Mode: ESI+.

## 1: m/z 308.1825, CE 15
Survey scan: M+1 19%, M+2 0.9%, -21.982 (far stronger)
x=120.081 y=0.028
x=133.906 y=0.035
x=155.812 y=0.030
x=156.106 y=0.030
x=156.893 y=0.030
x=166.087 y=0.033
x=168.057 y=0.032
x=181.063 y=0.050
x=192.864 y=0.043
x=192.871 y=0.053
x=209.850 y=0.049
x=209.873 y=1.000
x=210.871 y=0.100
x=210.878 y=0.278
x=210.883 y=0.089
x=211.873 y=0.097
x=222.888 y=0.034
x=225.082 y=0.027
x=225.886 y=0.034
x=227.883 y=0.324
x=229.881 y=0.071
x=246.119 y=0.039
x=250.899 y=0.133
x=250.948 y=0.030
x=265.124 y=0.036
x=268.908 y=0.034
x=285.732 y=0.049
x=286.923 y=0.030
Ion formula probably C15H27NNaO4+. This ion alone may not settle the call. Much of the strong signal is not assigned to this ion. RT = 327 s

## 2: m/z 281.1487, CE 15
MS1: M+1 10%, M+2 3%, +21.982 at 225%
x=105.070 y=0.253 C8H9+
x=115.055 y=0.128 C9H7+
x=117.069 y=0.153 C9H9+
x=119.084 y=0.285 C9H11+
x=128.062 y=0.355
x=129.069 y=0.240
x=131.084 y=0.302
x=131.088 y=0.121
x=134.096 y=0.217 C9H12N+
x=141.070 y=0.270 C11H9+
x=143.086 y=0.298 C11H11+
x=145.101 y=0.590 C11H13+
x=148.111 y=0.143 C10H14N+
x=153.069 y=0.425 C12H9+
x=155.087 y=0.654 C12H11+
x=157.101 y=0.427 C12H13+
x=165.070 y=0.146 C13H9+
x=167.081 y=0.128 C8H11N2O2+
x=167.087 y=0.189 C13H11+
x=169.100 y=0.246 C13H13+
x=171.116 y=0.152 C13H15+
x=183.116 y=1.000
x=185.134 y=0.134
x=191.105 y=0.129 C12H15O2+
x=197.132 y=0.310
x=203.105 y=0.141 C13H15O2+
x=211.148 y=0.140
x=239.181 y=0.450
Likely formula C14H20N2O4 ([M+H]+, ion C14H21N2O4+). Likely class: Carboxylic acids and derivatives. A better scan would help confirm this. Confidence 0.73. RT = 283 s.
Ranked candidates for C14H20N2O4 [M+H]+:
  CC(=O)NC1C=CC(CCC(NC(C)=O)C(=O)O)C=C1 9%
  CC(=O)NC(CCCCn1cccc1C(C)=O)C(=O)O (in silico) 4%
  not listed 87%

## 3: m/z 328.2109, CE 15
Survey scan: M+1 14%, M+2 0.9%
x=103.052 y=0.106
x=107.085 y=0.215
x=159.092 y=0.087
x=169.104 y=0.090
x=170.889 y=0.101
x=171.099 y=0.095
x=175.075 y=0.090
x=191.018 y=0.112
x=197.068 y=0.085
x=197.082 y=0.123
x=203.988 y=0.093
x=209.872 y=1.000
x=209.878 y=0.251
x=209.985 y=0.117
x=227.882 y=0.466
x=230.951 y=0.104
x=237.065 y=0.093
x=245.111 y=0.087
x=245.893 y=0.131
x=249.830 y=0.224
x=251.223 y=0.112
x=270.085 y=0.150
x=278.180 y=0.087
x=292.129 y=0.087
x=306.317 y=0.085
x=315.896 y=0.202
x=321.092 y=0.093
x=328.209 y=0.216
Not annotated. RT = 290 s

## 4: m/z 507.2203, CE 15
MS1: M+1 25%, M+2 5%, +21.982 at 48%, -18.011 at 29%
x=117.070 y=0.044 C9H9+
x=141.021 y=0.050
x=147.044 y=1.000 C9H7O2+
x=148.050 y=0.125
x=156.090 y=0.064
x=161.060 y=0.187 C10H9O2+
x=173.098 y=0.040
x=173.102 y=0.047
x=175.073 y=0.051
x=183.114 y=0.041
x=207.114 y=0.043
x=215.219 y=0.037
x=225.125 y=0.044
x=228.054 y=0.049
x=239.109 y=0.041 C16H15O2+
x=244.994 y=0.052 C8H5O9+
x=249.129 y=0.068 C18H17O+
x=253.127 y=0.049 C10H21O7+
x=253.159 y=0.067 C18H21O+
x=277.159 y=0.067 C20H21O+
x=295.170 y=0.128 C20H23O2+
x=296.171 y=0.040
x=313.179 y=0.410 C20H25O3+
x=314.183 y=0.109
x=331.188 y=0.240 C20H27O4+
x=332.188 y=0.098
x=423.419 y=0.048
x=507.219 y=0.149 precursor
Ion formula probably C26H35O10+. This ion alone may not settle the call. Confidence 0.68. RT = 337 s

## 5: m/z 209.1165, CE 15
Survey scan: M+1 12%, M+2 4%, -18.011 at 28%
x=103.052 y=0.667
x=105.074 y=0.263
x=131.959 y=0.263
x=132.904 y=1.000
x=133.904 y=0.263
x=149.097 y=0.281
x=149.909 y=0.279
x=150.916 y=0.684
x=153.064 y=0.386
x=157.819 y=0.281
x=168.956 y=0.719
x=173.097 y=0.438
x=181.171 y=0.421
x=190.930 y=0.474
Ion formula probably C12H17O3+. A better scan would help confirm this. Much of the strong signal is not assigned to this ion. RT = 308 s

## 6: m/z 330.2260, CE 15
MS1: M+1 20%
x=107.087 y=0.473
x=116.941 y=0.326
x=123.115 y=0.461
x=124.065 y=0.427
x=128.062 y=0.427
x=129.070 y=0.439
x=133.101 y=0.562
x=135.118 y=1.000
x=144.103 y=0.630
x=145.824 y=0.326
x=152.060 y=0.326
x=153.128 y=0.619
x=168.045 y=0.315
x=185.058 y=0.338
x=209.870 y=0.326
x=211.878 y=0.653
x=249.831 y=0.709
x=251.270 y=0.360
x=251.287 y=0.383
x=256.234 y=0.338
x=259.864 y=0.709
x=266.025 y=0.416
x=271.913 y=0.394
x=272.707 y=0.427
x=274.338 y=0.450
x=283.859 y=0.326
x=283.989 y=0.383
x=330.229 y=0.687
Ion formula probably C17H32NO5+. A better scan would help confirm this. Much of the strong signal is not assigned to this ion. RT = 329 s

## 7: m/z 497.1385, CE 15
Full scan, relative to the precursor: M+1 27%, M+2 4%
x=105.070 y=0.123 C8H9+
x=132.088 y=0.068
x=133.066 y=0.038
x=159.013 y=0.032
x=160.820 y=0.032
x=256.789 y=0.059
x=265.059 y=0.029
x=283.123 y=0.035
x=307.058 y=0.033
x=321.047 y=0.032
x=321.109 y=1.000 C18H18NaO4+
x=322.111 y=0.169
x=322.121 y=0.046
x=323.114 y=0.056
x=325.105 y=0.042
x=331.074 y=0.035
x=343.806 y=0.039
x=346.237 y=0.032
x=347.670 y=0.042
x=349.778 y=0.056
x=393.780 y=0.036
x=400.190 y=0.062
x=442.058 y=0.032
x=463.027 y=0.043
x=477.533 y=0.052
x=485.425 y=0.048
x=485.488 y=0.045
x=497.136 y=0.077
Ion formula probably C24H26NaO10+. A better scan would help confirm this. Confidence 0.80. RT = 330 s

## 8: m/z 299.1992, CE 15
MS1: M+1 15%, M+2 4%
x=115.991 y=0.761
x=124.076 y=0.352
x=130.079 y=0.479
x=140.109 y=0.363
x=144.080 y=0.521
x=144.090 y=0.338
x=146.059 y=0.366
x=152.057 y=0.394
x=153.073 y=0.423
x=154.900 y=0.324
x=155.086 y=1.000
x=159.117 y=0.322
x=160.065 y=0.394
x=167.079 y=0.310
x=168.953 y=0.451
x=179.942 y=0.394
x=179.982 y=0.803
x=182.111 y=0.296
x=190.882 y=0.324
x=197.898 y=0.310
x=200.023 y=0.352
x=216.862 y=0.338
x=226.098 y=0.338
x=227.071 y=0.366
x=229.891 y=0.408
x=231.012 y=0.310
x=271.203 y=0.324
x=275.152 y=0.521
Ion formula probably C20H27O2+. A better scan would help confirm this. Much of the strong signal is not assigned to this ion. RT = 323 s

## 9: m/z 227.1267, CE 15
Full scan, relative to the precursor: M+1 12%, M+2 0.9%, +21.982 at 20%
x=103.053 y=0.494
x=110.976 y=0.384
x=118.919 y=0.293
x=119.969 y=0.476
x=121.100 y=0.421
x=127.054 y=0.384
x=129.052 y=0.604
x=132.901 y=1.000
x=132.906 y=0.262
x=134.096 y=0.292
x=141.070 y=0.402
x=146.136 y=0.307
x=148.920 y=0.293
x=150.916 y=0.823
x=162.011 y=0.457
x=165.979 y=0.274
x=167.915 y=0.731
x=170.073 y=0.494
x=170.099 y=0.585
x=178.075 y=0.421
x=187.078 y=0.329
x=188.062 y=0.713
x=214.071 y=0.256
Ion formula probably C12H19O4+. Possibly formed in the source. Much of the strong signal is not assigned to this ion. RT = 323 s

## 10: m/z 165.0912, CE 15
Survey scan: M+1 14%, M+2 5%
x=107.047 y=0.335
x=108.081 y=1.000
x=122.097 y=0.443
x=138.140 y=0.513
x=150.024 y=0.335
Ion formula probably C10H13O2+. Much of the strong signal is not assigned to this ion. RT = 304 s

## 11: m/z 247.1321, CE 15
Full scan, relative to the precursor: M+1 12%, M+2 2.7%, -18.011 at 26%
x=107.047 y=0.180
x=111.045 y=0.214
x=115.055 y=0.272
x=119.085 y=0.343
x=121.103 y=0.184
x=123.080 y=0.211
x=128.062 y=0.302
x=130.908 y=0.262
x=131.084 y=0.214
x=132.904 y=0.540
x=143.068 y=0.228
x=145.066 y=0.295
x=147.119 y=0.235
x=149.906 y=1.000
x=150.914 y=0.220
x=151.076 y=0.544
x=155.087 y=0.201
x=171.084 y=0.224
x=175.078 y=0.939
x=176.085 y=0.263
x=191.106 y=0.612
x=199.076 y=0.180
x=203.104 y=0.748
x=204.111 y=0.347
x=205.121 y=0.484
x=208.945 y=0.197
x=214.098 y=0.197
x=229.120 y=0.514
Ion formula probably C15H19O3+. Much of the strong signal is not assigned to this ion. RT = 336 s

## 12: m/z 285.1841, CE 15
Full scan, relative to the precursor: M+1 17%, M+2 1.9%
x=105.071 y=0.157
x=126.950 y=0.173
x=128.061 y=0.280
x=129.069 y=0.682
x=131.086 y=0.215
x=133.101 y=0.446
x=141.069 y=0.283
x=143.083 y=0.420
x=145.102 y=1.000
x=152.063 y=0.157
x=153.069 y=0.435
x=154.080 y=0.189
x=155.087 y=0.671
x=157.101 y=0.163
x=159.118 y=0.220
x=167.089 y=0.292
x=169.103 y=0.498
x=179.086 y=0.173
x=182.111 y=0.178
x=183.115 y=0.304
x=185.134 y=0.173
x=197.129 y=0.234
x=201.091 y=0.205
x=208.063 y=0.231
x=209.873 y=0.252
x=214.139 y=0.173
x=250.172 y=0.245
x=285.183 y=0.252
Ion formula C19H25O2+; adduct and structure open. Much of the strong signal is not assigned to this ion. RT = 287 s

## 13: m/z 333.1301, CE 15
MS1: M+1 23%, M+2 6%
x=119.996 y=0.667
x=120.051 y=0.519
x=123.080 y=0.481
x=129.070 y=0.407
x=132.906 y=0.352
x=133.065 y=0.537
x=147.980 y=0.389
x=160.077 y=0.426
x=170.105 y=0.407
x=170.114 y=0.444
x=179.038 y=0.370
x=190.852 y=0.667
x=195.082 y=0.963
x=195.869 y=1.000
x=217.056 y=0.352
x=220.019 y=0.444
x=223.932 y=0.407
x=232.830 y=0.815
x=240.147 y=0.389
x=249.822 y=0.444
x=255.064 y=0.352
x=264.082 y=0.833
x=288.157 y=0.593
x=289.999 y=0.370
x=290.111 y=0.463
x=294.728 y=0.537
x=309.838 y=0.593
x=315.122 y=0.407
Ion formula probably C16H22NaO6+. This ion alone may not settle the call. Much of the strong signal is not assigned to this ion. RT = 291 s

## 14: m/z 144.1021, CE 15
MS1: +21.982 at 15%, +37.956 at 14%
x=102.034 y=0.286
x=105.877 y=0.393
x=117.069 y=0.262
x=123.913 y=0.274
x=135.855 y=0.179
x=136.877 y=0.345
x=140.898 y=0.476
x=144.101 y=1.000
Ion formula probably C7H14NO2+. Much of the strong signal is not assigned to this ion. RT = 326 s

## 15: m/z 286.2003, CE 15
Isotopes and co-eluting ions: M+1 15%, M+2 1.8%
x=103.039 y=0.037 C4H7O3+
x=104.057 y=0.021
x=107.086 y=0.072 C8H11+
x=122.975 y=0.018
x=126.097 y=0.025
x=129.041 y=0.021
x=129.078 y=0.137
x=130.080 y=0.031
x=135.047 y=0.019
x=136.051 y=0.021
x=139.056 y=0.027 C11H7+
x=143.105 y=0.037
x=144.101 y=0.551 C7H14NO2+
x=145.104 y=0.043
x=153.015 y=0.172
x=164.039 y=0.025
x=164.951 y=0.042
x=170.059 y=0.018
x=173.077 y=0.023
x=193.053 y=0.023
x=209.873 y=0.028
x=216.063 y=0.030
x=227.128 y=0.155 C12H19O4+
x=235.792 y=0.035
x=242.854 y=0.023
x=255.298 y=0.019
x=274.836 y=0.023
x=286.199 y=1.000 precursor
Ion formula probably C15H28NO4+. Confidence 0.57. RT = 321 s

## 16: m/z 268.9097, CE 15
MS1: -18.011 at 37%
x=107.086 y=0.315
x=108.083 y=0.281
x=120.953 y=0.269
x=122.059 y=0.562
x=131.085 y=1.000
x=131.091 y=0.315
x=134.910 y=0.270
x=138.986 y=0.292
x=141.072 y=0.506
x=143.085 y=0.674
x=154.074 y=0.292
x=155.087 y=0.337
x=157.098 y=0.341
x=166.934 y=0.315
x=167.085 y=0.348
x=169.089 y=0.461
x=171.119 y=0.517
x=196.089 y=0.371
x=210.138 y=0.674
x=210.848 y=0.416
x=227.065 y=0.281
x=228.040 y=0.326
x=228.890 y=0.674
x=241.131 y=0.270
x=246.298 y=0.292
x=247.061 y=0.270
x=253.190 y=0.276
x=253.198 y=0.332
Unknown. RT = 319 s

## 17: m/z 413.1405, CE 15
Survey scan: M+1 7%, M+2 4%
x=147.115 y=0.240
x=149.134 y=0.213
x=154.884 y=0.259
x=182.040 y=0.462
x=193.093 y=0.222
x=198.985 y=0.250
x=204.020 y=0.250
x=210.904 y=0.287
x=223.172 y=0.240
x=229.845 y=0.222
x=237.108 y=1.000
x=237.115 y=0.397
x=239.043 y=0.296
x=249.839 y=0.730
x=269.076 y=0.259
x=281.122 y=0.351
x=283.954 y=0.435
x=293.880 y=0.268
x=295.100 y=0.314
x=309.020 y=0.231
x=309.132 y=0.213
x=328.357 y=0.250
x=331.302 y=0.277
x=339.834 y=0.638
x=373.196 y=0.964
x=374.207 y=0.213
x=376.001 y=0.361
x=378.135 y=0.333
Neutral losses: C6H8O6 to 237.108. Low-mass fragments fit 149.134 C11H17+. RT = 302 s

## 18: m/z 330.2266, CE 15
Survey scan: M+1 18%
x=105.070 y=0.089 C8H9+
x=107.087 y=0.065
x=107.119 y=0.065
x=109.103 y=0.077
x=123.117 y=0.374 C9H15+
x=129.079 y=0.170
x=133.101 y=0.089 C10H13+
x=141.128 y=0.468 C9H17O+
x=142.130 y=0.130
x=144.101 y=0.236 C7H14NO2+
x=144.151 y=0.063
x=145.943 y=0.054
x=151.113 y=0.193 C10H15O+
x=169.123 y=0.084 C10H17O2+
x=178.909 y=0.051
x=197.859 y=0.089
x=199.086 y=0.094
x=201.071 y=0.056
x=217.840 y=0.073
x=229.868 y=0.056
x=232.829 y=0.106
x=238.013 y=0.068
x=253.138 y=0.105
x=253.146 y=0.268
x=267.023 y=0.059
x=270.745 y=0.060
x=297.311 y=0.073
x=330.227 y=1.000 precursor
Ion formula probably C17H32NO5+. Confidence 0.82. RT = 301 s

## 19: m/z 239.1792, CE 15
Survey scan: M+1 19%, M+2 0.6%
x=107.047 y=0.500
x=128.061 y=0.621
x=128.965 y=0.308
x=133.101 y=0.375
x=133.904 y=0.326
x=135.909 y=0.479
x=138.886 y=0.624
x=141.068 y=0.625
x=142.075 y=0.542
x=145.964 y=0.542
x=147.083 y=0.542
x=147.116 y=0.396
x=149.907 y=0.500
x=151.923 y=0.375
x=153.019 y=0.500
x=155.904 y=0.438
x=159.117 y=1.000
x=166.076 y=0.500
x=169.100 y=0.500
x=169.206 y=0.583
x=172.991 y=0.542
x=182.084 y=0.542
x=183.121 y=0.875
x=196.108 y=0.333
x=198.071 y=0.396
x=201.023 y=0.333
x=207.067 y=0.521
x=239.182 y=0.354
Ion formula probably C18H23+. A better scan would help confirm this. Much of the strong signal is not assigned to this ion. RT = 287 s

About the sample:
MS platform: Waters SYNAPT G2-S
